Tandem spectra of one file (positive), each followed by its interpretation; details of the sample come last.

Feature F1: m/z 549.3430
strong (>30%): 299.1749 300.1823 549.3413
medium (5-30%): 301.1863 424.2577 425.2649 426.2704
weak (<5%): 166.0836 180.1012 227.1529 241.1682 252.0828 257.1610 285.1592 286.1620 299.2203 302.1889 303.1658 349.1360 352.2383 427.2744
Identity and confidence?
Likely formula C32H44N4O4 ([M+H]+, ion C32H45N4O4+). Likely class: Tetrapyrroles and derivatives. A better scan would help confirm this. Confidence 0.85. Retention time: 364 s.
Peaks:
  m/z 299.1749 C18H23N2O2+
  m/z 300.1823 C18H24N2O2+•
  m/z 424.2577 C25H34N3O3+ (loss of C7H11NO)
  m/z 425.2649 C25H35N3O3+•
  m/z 549.3413 precursor

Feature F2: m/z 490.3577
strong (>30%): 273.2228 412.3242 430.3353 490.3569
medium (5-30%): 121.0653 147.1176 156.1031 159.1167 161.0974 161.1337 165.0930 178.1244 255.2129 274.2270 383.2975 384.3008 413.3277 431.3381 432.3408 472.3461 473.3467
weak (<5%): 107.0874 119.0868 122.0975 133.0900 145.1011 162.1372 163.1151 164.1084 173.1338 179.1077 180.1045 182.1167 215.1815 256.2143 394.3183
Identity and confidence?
Precursor loses H2O to 472.3461, C2H4O2 to 430.3353. Fragments with one fitting formula: 159.1167 C12H15+. Retention time: 369 s.

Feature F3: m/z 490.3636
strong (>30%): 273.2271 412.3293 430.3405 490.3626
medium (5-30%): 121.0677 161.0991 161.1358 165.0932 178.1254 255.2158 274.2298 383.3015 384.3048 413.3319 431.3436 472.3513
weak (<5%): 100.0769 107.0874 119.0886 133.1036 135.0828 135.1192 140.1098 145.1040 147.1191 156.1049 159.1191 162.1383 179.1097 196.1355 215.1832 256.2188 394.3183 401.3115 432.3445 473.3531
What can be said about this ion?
Precursor loses H2O to 472.3513, C2H4O2 to 430.3405. Retention time: 371 s.

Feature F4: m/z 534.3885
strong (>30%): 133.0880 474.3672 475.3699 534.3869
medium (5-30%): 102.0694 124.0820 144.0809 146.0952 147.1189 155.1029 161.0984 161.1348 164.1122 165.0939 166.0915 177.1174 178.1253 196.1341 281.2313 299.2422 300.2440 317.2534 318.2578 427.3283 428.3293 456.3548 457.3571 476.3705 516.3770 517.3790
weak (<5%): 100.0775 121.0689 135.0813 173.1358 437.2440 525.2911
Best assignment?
Precursor loses H2O to 516.3770, C2H4O2 to 474.3672. Fragments with one fitting formula: 144.0809 C10H10N+. Retention time: 373 s.

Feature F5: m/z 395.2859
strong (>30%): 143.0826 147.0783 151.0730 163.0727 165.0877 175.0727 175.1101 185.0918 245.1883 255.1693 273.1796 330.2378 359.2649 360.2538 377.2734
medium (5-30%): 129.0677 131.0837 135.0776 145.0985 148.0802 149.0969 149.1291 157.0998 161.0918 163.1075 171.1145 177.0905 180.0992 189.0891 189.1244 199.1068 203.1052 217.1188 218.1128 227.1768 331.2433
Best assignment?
Precursor loses 2 H2O to 359.2649. Fragments with one fitting formula: 163.1075 C6H15N2O3+, 161.0918 C6H13N2O3+. Retention time: 379 s.

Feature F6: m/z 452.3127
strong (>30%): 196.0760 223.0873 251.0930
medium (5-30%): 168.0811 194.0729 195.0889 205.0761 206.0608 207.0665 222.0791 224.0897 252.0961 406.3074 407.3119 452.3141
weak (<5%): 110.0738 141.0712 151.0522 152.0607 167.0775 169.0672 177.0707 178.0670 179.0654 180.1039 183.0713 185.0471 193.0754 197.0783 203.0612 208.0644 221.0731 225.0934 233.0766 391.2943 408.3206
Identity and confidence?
Best ion formula, uncertain: C24H42N3O5+. A better scan would help confirm this. Retention time: 383 s.

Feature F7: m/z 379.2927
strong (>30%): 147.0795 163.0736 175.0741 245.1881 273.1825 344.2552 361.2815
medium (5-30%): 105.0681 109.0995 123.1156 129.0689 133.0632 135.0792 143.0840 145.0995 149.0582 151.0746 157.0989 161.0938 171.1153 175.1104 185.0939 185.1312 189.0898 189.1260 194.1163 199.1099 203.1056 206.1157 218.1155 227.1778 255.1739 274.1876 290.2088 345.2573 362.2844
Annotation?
Best ion formula, uncertain: C22H39N2O3+. Retention time: 388 s.

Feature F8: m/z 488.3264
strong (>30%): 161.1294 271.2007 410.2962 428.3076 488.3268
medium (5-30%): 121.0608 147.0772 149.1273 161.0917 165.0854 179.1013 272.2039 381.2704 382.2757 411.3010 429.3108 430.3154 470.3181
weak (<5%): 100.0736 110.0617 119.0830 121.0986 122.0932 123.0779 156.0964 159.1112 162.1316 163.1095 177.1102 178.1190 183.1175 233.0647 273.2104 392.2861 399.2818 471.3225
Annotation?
Fragments with one fitting formula: 161.0917 C6H13N2O3+, 149.1273 C6H17N2O2+. Retention time: 393 s.

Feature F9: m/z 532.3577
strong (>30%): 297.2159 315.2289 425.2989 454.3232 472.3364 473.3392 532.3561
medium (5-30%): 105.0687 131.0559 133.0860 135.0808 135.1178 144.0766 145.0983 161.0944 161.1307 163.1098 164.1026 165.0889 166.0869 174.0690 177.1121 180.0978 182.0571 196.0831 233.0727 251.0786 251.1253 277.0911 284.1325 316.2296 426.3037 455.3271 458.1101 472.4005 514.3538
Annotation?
Precursor loses C2H4O2 to 472.3364. Fragments with one fitting formula: 144.0766 C5H10N3O2+, 133.0860 C6H13O3+. Often a marker: 133.0860 (polyethylene glycol unit); isomers are possible. Retention time: 400 s.

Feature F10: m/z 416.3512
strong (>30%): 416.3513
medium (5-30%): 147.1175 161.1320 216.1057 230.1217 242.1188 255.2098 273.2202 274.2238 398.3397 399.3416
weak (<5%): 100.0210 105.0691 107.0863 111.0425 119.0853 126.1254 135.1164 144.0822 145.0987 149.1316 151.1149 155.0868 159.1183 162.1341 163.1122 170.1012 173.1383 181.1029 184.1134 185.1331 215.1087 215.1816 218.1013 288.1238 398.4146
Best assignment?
[M+H]+ of C27H45NO2; best candidate, uncertain: Tomatidine, CC1CCC2(NC1)OC1CC3C4CCC5CC(O)CCC5(C)C4CCC3(C)C1C2C. Confidence 0.56. Retention time: 406 s.
Peaks:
  m/z 105.0691 C8H9+
  m/z 119.0853 C9H11+
  m/z 135.1164 C10H15+
  m/z 149.1316 C11H17+
  m/z 161.1320 C12H17+
  m/z 163.1122 C11H15O+
  m/z 255.2098 C19H27+ (loss of C8H19NO2)
  m/z 273.2202 C19H29O+ (loss of C8H17NO)
  m/z 398.3397 C27H44NO+ (loss of H2O)
  m/z 416.3513 precursor
Ranked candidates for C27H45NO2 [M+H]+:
  Tomatidine, CC1CCC2(NC1)OC1CC3C4CCC5CC(O)CCC5(C)C4CCC3(C)C1C2C: 0.56
  C=C(CN)CCC1OC2CC3C4CCC5CC(O)CCC5(C)C4CCC3(C)C2C1C: 0.07
  Teinemine, CC1CCC(C(C)C2C(O)CC3C4CC=C5CC(O)CCC5(C)C4CCC32C)NC1: 0.05
  something else: 0.32

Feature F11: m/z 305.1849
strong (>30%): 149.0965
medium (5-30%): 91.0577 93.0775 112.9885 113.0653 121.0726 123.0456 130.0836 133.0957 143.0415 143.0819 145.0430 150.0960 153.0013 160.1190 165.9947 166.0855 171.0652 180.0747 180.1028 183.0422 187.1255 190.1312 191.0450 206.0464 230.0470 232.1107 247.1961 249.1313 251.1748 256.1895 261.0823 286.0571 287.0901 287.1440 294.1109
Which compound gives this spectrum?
Best ion formula, uncertain: C17H25N2O3+. A better scan would help confirm this. Much of the strong signal is not assigned to this ion. Retention time: 410 s.

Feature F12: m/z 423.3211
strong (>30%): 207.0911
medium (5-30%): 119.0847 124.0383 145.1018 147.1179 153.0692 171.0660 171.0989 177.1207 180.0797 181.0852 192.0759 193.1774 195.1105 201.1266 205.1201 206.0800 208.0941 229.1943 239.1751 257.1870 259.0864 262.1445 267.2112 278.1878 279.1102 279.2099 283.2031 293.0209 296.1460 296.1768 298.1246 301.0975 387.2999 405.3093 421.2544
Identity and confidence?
Best ion formula, uncertain: C24H43N2O4+. Another ion of the same compound would help confirm this. Retention time: 415 s.

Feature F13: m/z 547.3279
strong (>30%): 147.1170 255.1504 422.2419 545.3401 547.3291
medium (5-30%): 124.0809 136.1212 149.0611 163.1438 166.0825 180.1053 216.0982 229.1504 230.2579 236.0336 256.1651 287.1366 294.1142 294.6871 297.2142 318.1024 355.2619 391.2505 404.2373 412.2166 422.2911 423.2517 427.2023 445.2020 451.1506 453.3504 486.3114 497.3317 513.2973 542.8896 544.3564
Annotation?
Best ion formula, uncertain: C32H43N4O4+. A better scan would help confirm this. Confidence 0.69. Retention time: 415 s.
Peaks:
  m/z 147.1170 C11H15+
  m/z 163.1438 C7H19N2O2+
  m/z 166.0825 C4H12N3O4+
  m/z 216.0982 C8H14N3O4+
  m/z 230.2579 C13H32N3+
  m/z 256.1651 C12H22N3O3+
  m/z 294.1142 C21H14N2+•
  m/z 355.2619 C24H35O2+ (loss of C8H8N4O2)
  m/z 391.2505 C26H33NO2+•
  m/z 404.2373 C30H30N+ (loss of C2H13N3O4)
  m/z 422.2419 C25H32N3O3+ (loss of C7H11NO)
  m/z 422.2911 C27H38N2O2+•
  m/z 423.2517 C27H35O4+ (loss of C5H8N4)
  m/z 486.3114 C31H40N3O2+ (loss of CH3NO2)
  m/z 513.2973 C32H39N3O3+•
  m/z 547.3291 precursor

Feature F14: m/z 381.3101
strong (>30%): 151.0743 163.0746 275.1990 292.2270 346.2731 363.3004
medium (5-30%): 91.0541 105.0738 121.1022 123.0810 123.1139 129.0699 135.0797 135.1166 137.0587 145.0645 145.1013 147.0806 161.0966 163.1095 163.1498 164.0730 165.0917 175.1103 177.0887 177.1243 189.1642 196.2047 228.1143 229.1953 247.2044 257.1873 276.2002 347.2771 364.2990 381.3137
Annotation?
Best ion formula, uncertain: C22H41N2O3+. Confidence 0.55. Retention time: 416 s.
Peaks:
  m/z 91.0541 C7H7+
  m/z 123.0810 C8H11O+
  m/z 129.0699 C10H9+
  m/z 135.0797 C9H11O+
  m/z 135.1166 C10H15+
  m/z 137.0587 C8H9O2+
  m/z 145.0645 C10H9O+
  m/z 145.1013 C11H13+
  m/z 147.0806 C10H11O+
  m/z 151.0743 C9H11O2+
  m/z 161.0966 C11H13O+
  m/z 163.0746 C10H11O2+
  m/z 175.1103 C12H15O+
  m/z 189.1642 C14H21+ (loss of C8H20N2O3)
  m/z 196.2047 C13H26N+ (loss of C9H15NO3)
  m/z 247.2044 C17H27O+ (loss of C5H14N2O2)
  m/z 292.2270 C18H30NO2+ (loss of C4H11NO)
  m/z 346.2731 C22H36NO2+ (loss of H2O + NH3)
  m/z 363.3004 C22H39N2O2+ (loss of H2O)
  m/z 381.3137 precursor

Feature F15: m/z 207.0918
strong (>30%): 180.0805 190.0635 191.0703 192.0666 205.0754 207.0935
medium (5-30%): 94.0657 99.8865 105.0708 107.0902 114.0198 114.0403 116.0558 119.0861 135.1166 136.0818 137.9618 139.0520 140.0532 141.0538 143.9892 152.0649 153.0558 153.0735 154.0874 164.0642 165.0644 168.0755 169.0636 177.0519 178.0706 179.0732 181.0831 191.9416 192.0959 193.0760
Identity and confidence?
Precursor loses HCN to 180.0805. Retention time: 421 s.

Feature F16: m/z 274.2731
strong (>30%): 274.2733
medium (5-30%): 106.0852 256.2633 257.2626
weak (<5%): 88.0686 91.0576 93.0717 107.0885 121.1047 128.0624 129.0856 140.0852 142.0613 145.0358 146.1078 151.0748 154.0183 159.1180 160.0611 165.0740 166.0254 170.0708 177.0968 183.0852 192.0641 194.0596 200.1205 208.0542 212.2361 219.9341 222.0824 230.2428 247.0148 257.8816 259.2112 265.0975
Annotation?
Best ion formula, uncertain: C16H36NO2+. Retention time: 425 s.

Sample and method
Listed for the study as a whole: Homo sapiens, Rattus norvegicus
MS platform: maXis
Preparation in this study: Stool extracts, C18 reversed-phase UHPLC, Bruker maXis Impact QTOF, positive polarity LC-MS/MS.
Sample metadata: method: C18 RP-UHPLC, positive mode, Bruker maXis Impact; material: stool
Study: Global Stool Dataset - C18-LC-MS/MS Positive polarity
